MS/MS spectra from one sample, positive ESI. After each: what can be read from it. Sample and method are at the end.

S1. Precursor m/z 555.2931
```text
- 57.0707 | 11 = C4H9+
- 71.0862 | 11 = C5H11+
- 81.0340 | 3
- 81.0704 | 4 = C6H9+
- 83.0860 | 4 = C6H11+
- 85.1016 | 7 = C6H13+
- 95.0861 | 12 = C7H11+
- 97.1014 | 4
- 98.9845 | 7 = H4O4P+
- 109.1015 | 7 = C8H13+
- 155.0103 | 100 = C3H8O5P+
- 239.2374 | 14 = C16H31O+
- 313.2734 | 63 = C19H37O3+
- 317.0615 | 6
- 393.2387 | 5
- 401.2910 | 3
```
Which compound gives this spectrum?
Probably LPI 16:0, C25H49O12P, as [M+H-H2O]+. (p = 0.83). It comes off at 7.1 min.

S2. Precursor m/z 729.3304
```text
- 185.0423 | 9 = C6H10NaO5+
- 243.0836 | 11 = C9H16NaO6+
- 301.0892 | 37 = C11H18NaO8+
- 315.1053 | 8 = C12H20NaO8+
- 373.1107 | 13 = C14H22NaO10+
- 385.1831 | 33 = C17H30NaO8+
- 443.1898 | 8 = C19H32NaO10+
- 457.1998 | 9
- 467.1869 | 13
- 473.2026 | 13 = C22H33O11+
- 485.1970 | 12
- 499.2143 | 8 = C22H36NaO11+
- 527.2094 | 85 = C23H36NaO12+
- 557.2214 | 12 = C24H38NaO13+
- 596.3158 | 12 = C29H49NaO11+•
- 611.3032 | 39 = C29H48NaO12+
- 627.2966 | 15
- 729.3301 | 100 = C33H54NaO16+ (precursor)
```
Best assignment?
C33H54NaO16+; most likely C33H54O16 as [M+Na]+. No structure assigned. This ion alone may not settle the call. (p = 0.81). It comes off at 6.4 min.

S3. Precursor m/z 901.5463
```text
- 529.2236 | 4
- 545.2181 | 25 = C33H29N4O4+
- 547.2307 | 4
- 562.2216 | 3
- 563.2287 | 74 = C33H31N4O5+
- 573.2107 | 9
- 579.2610 | 3
- 591.2325 | 3
- 595.2548 | 4 = C34H35N4O6+
- 605.2392 | 48 = C35H33N4O6+
- 607.2554 | 3
- 622.2411 | 25 = C35H34N4O7+•
- 623.2492 | 100 = C35H35N4O7+
- 901.5472 | 19 = C55H73N4O7+ (precursor)
```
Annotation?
Ion formula probably C55H73N4O7+. (p = 0.64). It comes off at 8.2 min.
Structure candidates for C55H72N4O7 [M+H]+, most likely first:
- C=CC1=C(C)C2=NC1=CC1=NC(=C(CC)C1=CO)C=c1[nH]c3c(c1C)C(=O)C(O)(C(=O)OC)C=3C1=NC(=C2)C(C)C1CCC(=O)OCC=C(C)CCCC(C)CCCC(C)CCCC(C)C (0.50)
- not listed (0.50)

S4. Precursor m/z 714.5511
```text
- 81.0704 | 4
- 95.0859 | 5 = C7H11+
- 109.1015 | 4
- 121.1014 | 5 = C9H13+
- 135.1166 | 3
- 233.2259 | 5 = C17H29+
- 245.2261 | 4 = C18H29+
- 250.2524 | 7
- 262.2527 | 100 = C18H32N+
- 272.2583 | 5 = C16H34NO2+
- 280.2634 | 9 = C18H34NO+
- 504.4790 | 3
- 516.4767 | 19
- 518.4930 | 4
- 534.4881 | 10 = C34H64NO3+
- 573.4872 | 29 = C37H65O4+
```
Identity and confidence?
Tentatively the lipid HexCer 34:2;O3 (C40H75NO9, [M+H]+). (p = 0.63). It comes off at 7.4 min.

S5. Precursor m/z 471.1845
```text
- 80.8820 | 2
- 125.0902 | 2
- 155.0102 | 2
- 195.0626 | 17 = C8H12NaO4+
- 213.0734 | 14 = C8H14NaO5+
- 252.8221 | 2
- 281.0998 | 40 = C12H18NaO6+
- 299.0208 | 2
- 299.1101 | 27 = C12H20NaO7+
- 337.3829 | 3
- 367.1364 | 23 = C16H24NaO8+
- 385.1473 | 19 = C16H26NaO9+ loss of C4H6O2
- 430.8163 | 2
- 471.1835 | 100 = C20H32NaO11+ (precursor)
```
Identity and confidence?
Likely CC(O)CC(=O)OC(C)CC(=O)OC(C)CC(=O)OC(C)CC(=O)OC(C)CC(=O)O (C20H32O11, [M+Na]+). (p = 0.78). It comes off at 6.3 min.
Structure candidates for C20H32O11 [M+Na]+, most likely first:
- CC(O)CC(=O)OC(C)CC(=O)OC(C)CC(=O)OC(C)CC(=O)OC(C)CC(=O)O (0.78)
- not listed (0.22)

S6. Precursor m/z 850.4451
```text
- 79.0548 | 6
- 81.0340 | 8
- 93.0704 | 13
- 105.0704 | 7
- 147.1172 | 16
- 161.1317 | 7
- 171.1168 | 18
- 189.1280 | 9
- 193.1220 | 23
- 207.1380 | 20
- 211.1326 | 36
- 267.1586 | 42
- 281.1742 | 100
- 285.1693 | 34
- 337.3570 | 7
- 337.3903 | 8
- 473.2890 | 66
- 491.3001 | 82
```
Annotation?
By mass alone: 171.1168 C13H15+, 147.1172 C11H15+, 105.0704 C8H9+, 93.0704 C7H9+, 81.0340 C5H5O+, 79.0548 C6H7+. It comes off at 6.4 min.

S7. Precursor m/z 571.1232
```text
- 81.0704 | 3
- 83.0860 | 4
- 95.0857 | 3
- 97.1016 | 5
- 121.1011 | 3
- 153.0182 | 11 = C7H5O4+
- 389.1014 | 43 = C23H17O6+
- 403.0805 | 12 = C23H15O7+
- 417.0956 | 7
- 419.1121 | 31 = C24H19O7+
- 445.0904 | 5
- 525.1180 | 18 = C30H21O9+ loss of CH2O2
- 553.1127 | 86 = C31H21O10+ loss of H2O
- 571.1229 | 100 = C31H23O11+ (precursor)
```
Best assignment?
Ion formula probably C31H23O11+. (p = 0.66). It comes off at 7.5 min.

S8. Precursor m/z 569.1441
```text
- 167.0339 | 17 = C8H7O4+
- 185.0445 | 3
- 403.1173 | 15 = C24H19O6+
- 429.0966 | 100 = C25H17O7+
- 447.1073 | 5 = C25H19O8+
- 569.1439 | 55 = C32H25O10+ (precursor)
```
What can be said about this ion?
C32H25O10+; most likely C32H24O10 as [M+H]+. No structure assigned. (p = 0.74). It comes off at 8.0 min.
Structure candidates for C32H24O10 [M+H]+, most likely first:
- COc1cc(O)c2c(c1)OC(c1ccc(OC)c(-c3c(O)cc(O)c4c(=O)cc(-c5ccc(O)cc5)oc34)c1)CC2=O (0.42)
- COc1cc(O)c2c(c1)OC(c1ccc(O)c(-c3c(OC)cc(O)c4c(=O)cc(-c5ccc(O)cc5)oc34)c1)CC2=O (0.06)
- COc1cc(O)c2c(c1)OC(c1ccc(O)c(-c3c(O)cc(OC)c4c(=O)cc(-c5ccc(O)cc5)oc34)c1)CC2=O (in silico) (0.03)
- not listed (0.49)

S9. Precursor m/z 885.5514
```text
- 547.2335 | 100 = C33H31N4O4+
- 579.2593 | 14 = C34H35N4O5+
- 606.2466 | 26 = C35H34N4O6+•
- 607.2544 | 100 = C35H35N4O6+
- 857.5562 | 7 = C54H73N4O5+ loss of CO
- 885.5530 | 12 = C55H73N4O6+ (precursor)
```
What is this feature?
[M+H]+ of C55H72N4O6; a weak lead is Pheophytin-b, C=Cc1c(C)c2cc3nc(c4c5[nH]c(cc6nc(cc1[nH]2)C(C=O)=C6CC)c(C)c5C(=O)C4C(=O)OC)C(CCC(=O)OCC=C(C)CCCC(C)CCCC(C)CCCC(C)C)C3C or something close to it. (p = 0.67). It comes off at 7.8 min.
Structure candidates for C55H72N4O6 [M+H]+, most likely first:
- Pheophytin-b, C=Cc1c(C)c2cc3nc(c4c5[nH]c(cc6nc(cc1[nH]2)C(C=O)=C6CC)c(C)c5C(=O)C4C(=O)OC)C(CCC(=O)OCC=C(C)CCCC(C)CCCC(C)CCCC(C)C)C3C (0.67)
- not listed (0.33)

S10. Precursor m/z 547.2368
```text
- 299.1830 | 4 = C14H28NaO5+
- 327.1776 | 4 = C15H28NaO6+
- 461.2337 | 19
- 488.2814 | 4
- 503.2458 | 100 = C22H40NaO11+ loss of CO2
- 547.2350 | 58 = C23H40NaO13+ (precursor)
```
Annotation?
Ion formula probably C23H40NaO13+. (p = 0.59). It comes off at 6.4 min.

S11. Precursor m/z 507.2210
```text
- 78.0176 | 3
- 123.1485 | 3
- 194.0403 | 3
- 195.0034 | 6
- 220.1048 | 3
- 224.9595 | 3
- 236.7747 | 3
- 243.0491 | 4
- 245.0627 | 6 = C8H14NaO7+
- 259.1670 | 16 = C15H24NaO2+
- 287.0364 | 38
- 289.0525 | 32 = C9H14NaO9+
- 335.2584 | 4 = C21H35O3+
- 337.3713 | 5
- 337.4065 | 4
- 421.2188 | 6
- 463.2307 | 26 = C23H36NaO8+ loss of CO2
- 507.2188 | 100 = C24H36NaO10+ (precursor)
```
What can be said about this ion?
C24H36NaO10+; most likely C24H36O10 as [M+Na]+. No structure assigned. (p = 0.81). It comes off at 6.3 min.

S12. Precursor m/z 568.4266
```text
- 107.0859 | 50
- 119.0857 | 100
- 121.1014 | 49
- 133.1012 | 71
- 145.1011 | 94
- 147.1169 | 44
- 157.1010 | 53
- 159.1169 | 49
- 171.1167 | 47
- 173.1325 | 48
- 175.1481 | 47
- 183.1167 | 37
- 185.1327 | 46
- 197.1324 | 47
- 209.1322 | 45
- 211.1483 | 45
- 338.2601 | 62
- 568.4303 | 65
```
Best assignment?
Candidate ion formulas, none certain: C38H54N3O+ (100% of fragment height). By mass alone: 173.1325 C13H17+, 171.1167 C13H15+, 159.1169 C12H15+, 157.1010 C12H13+, 147.1169 C11H15+, 145.1011 C11H13+, 133.1012 C10H13+, 121.1014 C9H13+, 119.0857 C9H11+, 107.0859 C8H11+. It comes off at 7.5 min.

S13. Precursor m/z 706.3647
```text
- 119.0863 | 5 = C9H11+
- 125.0965 | 6 = C8H13O+
- 145.1018 | 9 = C11H13+
- 157.0868 | 5 = C8H13O3+
- 163.1122 | 13 = C11H15O+
- 189.1126 | 5 = C9H17O4+
- 209.1176 | 8 = C12H17O3+
- 210.1259 | 5
- 227.1288 | 14 = C12H19O4+
- 267.1608 | 5
- 283.1538 | 100 = C15H23O5+
- 283.1824 | 7
- 301.1642 | 75 = C15H25O6+
- 301.1944 | 6
- 332.8720 | 5
- 419.7924 | 6
- 475.2680 | 8
- 509.2743 | 67 = C27H41O9+
```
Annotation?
Tentatively the lipid MGDG 24:5;O5 (C33H52O15, [M+NH4]+). (p = 0.54). It comes off at 6.6 min.

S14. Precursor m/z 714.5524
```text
- 95.0860 | 3
- 121.1014 | 4
- 233.2256 | 4
- 245.2258 | 5
- 250.2531 | 8 = C17H32N+
- 262.2528 | 100 = C18H32N+
- 272.2581 | 6 = C16H34NO2+
- 280.2635 | 10 = C18H34NO+
- 504.4765 | 5 = C33H62NO2+
- 516.4773 | 21 = C34H62NO2+
- 518.4935 | 4 = C34H64NO2+
- 534.4880 | 14 = C34H64NO3+
- 573.4865 | 13
```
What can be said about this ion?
Tentatively the lipid HexCer 34:2;O3 (C40H75NO9, [M+H]+). (p = 0.63). It comes off at 7.9 min.

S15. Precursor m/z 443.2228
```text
- 150.9307 | 1
- 177.0890 | 2
- 207.0987 | 3
- 283.1505 | 2
- 342.0379 | 1
- 349.1600 | 1
- 351.1737 | 2
- 377.1967 | 1
- 381.1852 | 19 = C14H26N6NaO5+ loss of C2H6O2
- 381.2339 | 1
- 383.2006 | 8 = C14H28N6NaO5+ loss of C2H4O2
- 413.2114 | 15 = C15H30N6NaO6+ loss of CH2O
- 443.2221 | 100 = C16H32N6NaO7+ (precursor)
```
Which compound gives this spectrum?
[M+Na]+ of C16H32N6O7; a weak lead is COCOCN(COC)c1nc(N(COC)COC)nc(N(COC)COC)n1 or something close to it. Class: Organonitrogen compounds. (p = 0.51). It comes off at 6.6 min.
Structure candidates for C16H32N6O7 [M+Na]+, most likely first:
- COCOCN(COC)c1nc(N(COC)COC)nc(N(COC)COC)n1 (0.27)
- COCN(COC)c1nc(N(COC)COC)nc(N(COC)COCCO)n1 (in silico) (0.12)
- not listed (0.61)

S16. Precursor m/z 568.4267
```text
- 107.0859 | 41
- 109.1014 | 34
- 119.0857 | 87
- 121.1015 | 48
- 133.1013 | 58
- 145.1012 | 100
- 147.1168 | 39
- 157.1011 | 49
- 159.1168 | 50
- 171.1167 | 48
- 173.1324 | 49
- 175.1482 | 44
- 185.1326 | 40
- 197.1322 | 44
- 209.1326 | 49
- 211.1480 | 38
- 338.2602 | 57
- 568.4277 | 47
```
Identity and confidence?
Candidate ion formulas, none certain: C38H54N3O+ (100% of fragment height). By mass alone: 173.1324 C13H17+, 171.1167 C13H15+, 159.1168 C12H15+, 157.1011 C12H13+, 147.1168 C11H15+, 145.1012 C11H13+, 133.1013 C10H13+, 121.1015 C9H13+, 119.0857 C9H11+, 109.1014 C8H13+, 107.0859 C8H11+. It comes off at 8.2 min.

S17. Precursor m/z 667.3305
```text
- 135.1167 | 2 = C10H15+
- 181.1228 | 1
- 193.1227 | 1
- 251.1250 | 1 = C12H20NaO4+
- 255.1594 | 1 = C14H23O4+
- 439.1936 | 19 = C20H32NaO9+
- 469.2042 | 10 = C21H34NaO10+
- 505.2720 | 1
- 667.3292 | 100 = C32H52NaO13+ (precursor)
```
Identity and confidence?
Ion formula probably C32H52NaO13+. (p = 0.68). It comes off at 6.5 min.

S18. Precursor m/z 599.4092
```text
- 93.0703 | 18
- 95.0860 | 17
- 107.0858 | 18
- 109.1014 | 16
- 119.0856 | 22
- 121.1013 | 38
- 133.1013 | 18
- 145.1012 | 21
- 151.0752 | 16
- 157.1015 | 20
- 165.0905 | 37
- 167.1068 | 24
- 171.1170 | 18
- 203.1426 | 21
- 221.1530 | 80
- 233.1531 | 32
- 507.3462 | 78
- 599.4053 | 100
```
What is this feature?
By mass alone: 171.1170 C13H15+, 157.1015 C12H13+, 145.1012 C11H13+, 133.1013 C10H13+, 121.1013 C9H13+, 119.0856 C9H11+, 109.1014 C8H13+, 107.0858 C8H11+, 95.0860 C7H11+, 93.0703 C7H9+. It comes off at 7.3 min.

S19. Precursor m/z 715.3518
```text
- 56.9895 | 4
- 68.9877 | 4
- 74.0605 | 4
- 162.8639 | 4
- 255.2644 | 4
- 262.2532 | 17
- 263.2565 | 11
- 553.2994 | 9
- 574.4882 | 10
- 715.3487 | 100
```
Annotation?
Precursor loses C6H10O5 to 553.2994. By mass alone: 74.0605 C3H8NO+. It comes off at 6.4 min.

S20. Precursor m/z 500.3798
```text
- 57.0343 | 10 = C3H5O+
- 59.0499 | 100 = C3H7O+
- 99.0809 | 3
- 101.0964 | 4
- 115.0760 | 8 = C6H11O2+
- 117.0912 | 59 = C6H13O2+
- 175.1329 | 18 = C9H19O3+
- 233.1735 | 10
```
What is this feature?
Likely PPG (8), CC(O)COC(C)COC(C)COC(C)COC(C)COC(C)COC(C)COC(C)CO (C24H50O9, [M+NH4]+). (p = 0.72). It comes off at 6.7 min.
Structure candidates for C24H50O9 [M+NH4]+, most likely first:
- PPG (8), CC(O)COC(C)COC(C)COC(C)COC(C)COC(C)COC(C)COC(C)CO (0.72)
- CC(O)COC(C)COC(C)COC(C)COCC(C)OCC(C)OCC(C)OCC(C)O (0.06)
- not listed (0.22)

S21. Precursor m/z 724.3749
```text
- 67.0550 | 6 = C5H7+
- 79.0548 | 8 = C6H7+
- 81.0341 | 6 = C5H5O+
- 81.0705 | 6 = C6H9+
- 97.1014 | 8 = C7H13+
- 109.1015 | 9 = C8H13+
- 125.0960 | 10 = C8H13O+
- 163.1111 | 7
- 189.1120 | 11 = C9H17O4+
- 193.1221 | 8 = C12H17O2+
- 199.1329 | 6 = C11H19O3+
- 209.1174 | 6 = C12H17O3+
- 227.1275 | 21 = C12H19O4+
- 267.1591 | 10 = C15H23O4+
- 283.1547 | 8 = C15H23O5+
- 301.1643 | 100 = C15H25O6+
- 493.2787 | 6
- 527.2851 | 38 = C27H43O10+
```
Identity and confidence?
C33H58NO16+; most likely C33H54O16 as [M+NH4]+. No structure assigned. (p = 0.86). It comes off at 6.4 min.

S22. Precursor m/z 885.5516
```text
- 547.2336 | 100 = C33H31N4O4+
- 579.2596 | 12 = C34H35N4O5+
- 606.2468 | 26 = C35H34N4O6+•
- 607.2546 | 97 = C35H35N4O6+
- 857.5536 | 5
- 885.5508 | 13 = C55H73N4O6+ (precursor)
```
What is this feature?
[M+H]+ of C55H72N4O6; a weak lead is Pheophytin-b, C=Cc1c(C)c2cc3nc(c4c5[nH]c(cc6nc(cc1[nH]2)C(C=O)=C6CC)c(C)c5C(=O)C4C(=O)OC)C(CCC(=O)OCC=C(C)CCCC(C)CCCC(C)CCCC(C)C)C3C or something close to it. Class: Tetrapyrroles and derivatives. (p = 0.67). It comes off at 8.3 min.
Structure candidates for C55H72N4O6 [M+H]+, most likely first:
- Pheophytin-b, C=Cc1c(C)c2cc3nc(c4c5[nH]c(cc6nc(cc1[nH]2)C(C=O)=C6CC)c(C)c5C(=O)C4C(=O)OC)C(CCC(=O)OCC=C(C)CCCC(C)CCCC(C)CCCC(C)C)C3C (0.67)
- not listed (0.33)

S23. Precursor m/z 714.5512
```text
- 81.0703 | 6 = C6H9+
- 93.0704 | 4
- 95.0859 | 6 = C7H11+
- 107.0857 | 3
- 109.1015 | 4 = C8H13+
- 121.1015 | 6 = C9H13+
- 135.1165 | 4 = C10H15+
- 233.2261 | 5 = C17H29+
- 245.2259 | 5 = C18H29+
- 250.2528 | 9 = C17H32N+
- 262.2527 | 100 = C18H32N+
- 272.2580 | 6 = C16H34NO2+
- 280.2633 | 9 = C18H34NO+
- 504.4758 | 5
- 516.4771 | 21 = C34H62NO2+
- 518.4920 | 5
- 534.4869 | 12
- 573.4874 | 45 = C37H65O4+
```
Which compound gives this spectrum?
Tentatively the lipid HexCer 34:2;O3 (C40H75NO9, [M+H]+). (p = 0.63). It comes off at 8.4 min.

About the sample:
Sample origin: Ochna multiflora
Acquired on: Orbitrap Fusion
Sample: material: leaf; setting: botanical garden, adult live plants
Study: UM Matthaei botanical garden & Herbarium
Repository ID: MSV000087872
